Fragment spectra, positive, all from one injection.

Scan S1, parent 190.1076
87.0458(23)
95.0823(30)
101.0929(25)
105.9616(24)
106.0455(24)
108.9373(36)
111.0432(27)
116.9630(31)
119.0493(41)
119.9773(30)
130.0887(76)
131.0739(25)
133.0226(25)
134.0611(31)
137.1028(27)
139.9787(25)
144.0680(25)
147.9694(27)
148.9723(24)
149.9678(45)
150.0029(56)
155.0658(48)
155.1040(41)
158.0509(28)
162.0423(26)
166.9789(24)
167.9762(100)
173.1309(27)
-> Best ion formula, uncertain: C8H16NO4+. Much of the strong signal is not assigned to this ion. Elutes at 2.2 min.

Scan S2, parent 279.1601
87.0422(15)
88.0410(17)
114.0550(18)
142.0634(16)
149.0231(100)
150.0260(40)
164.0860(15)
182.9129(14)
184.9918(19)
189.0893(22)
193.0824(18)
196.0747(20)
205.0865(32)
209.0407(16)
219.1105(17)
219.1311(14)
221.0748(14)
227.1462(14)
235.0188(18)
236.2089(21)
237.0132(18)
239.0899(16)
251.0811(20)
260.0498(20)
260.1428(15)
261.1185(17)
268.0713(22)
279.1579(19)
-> Ion C16H23O4+, likely [M+H]+ of C16H22O4; structure open. Much of the strong signal is not assigned to this ion. Elutes at 2.2 min.

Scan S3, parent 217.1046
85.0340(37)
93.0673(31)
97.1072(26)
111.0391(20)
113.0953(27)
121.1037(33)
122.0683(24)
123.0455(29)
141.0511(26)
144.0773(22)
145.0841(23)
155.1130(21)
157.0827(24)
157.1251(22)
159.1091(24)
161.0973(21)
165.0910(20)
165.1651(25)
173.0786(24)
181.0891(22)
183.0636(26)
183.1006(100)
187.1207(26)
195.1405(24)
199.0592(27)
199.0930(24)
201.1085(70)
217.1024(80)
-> Precursor loses H2O to 199.0930, C2H4O2 to 157.0827. No confident formula. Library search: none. Elutes at 2.2 min.

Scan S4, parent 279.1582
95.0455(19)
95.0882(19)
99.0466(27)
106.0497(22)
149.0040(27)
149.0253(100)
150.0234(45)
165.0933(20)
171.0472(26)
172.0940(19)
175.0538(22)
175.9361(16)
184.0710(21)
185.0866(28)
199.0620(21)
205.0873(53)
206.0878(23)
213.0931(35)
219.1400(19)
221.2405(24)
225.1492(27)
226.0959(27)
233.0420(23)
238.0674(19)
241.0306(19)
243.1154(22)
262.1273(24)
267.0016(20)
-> Best ion formula, uncertain: C16H23O4+. This scan alone may not settle the call. Much of the strong signal is not assigned to this ion. Elutes at 2.2 min.

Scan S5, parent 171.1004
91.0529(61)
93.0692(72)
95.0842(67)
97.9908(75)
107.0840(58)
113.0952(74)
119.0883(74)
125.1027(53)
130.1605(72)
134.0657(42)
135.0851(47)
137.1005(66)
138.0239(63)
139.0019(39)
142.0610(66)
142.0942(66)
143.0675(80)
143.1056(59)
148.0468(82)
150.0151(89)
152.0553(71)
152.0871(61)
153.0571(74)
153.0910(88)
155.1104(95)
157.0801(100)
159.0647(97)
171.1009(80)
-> Best ion formula, uncertain: C9H15O3+. This scan alone may not settle the call. Much of the strong signal is not assigned to this ion. Elutes at 2.2 min.

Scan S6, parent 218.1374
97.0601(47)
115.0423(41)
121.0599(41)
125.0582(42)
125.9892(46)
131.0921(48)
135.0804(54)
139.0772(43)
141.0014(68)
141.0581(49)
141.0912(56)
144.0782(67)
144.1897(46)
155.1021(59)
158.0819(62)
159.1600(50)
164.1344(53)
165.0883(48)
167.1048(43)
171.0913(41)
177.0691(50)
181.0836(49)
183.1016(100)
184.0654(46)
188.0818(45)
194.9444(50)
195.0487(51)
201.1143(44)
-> Best ion formula, uncertain: C10H20NO4+. This scan alone may not settle the call. Much of the strong signal is not assigned to this ion. Elutes at 2.2 min.

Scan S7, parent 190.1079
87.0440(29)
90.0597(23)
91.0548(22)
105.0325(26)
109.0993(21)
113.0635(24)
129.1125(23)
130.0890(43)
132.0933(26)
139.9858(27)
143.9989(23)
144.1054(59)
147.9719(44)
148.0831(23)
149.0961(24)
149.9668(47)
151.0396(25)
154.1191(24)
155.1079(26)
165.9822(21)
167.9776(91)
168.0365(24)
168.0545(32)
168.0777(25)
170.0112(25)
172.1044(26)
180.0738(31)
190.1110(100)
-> By mass alone: 87.0440 C4H7O2+. No confident formula. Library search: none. Elutes at 2.2 min.

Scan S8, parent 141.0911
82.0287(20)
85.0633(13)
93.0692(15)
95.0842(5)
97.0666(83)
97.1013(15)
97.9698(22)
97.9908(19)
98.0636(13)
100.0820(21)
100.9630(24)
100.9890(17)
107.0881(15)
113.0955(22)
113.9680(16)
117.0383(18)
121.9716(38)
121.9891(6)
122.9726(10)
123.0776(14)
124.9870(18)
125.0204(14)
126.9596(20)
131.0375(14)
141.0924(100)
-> Best ion formula, uncertain: C8H13O2+. Much of the strong signal is not assigned to this ion. Elutes at 2.2 min.

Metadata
Source: Homo sapiens
Instrument: maXis
Material: skin of right hand
Dataset: Amazon urbanization skin and environmental samples
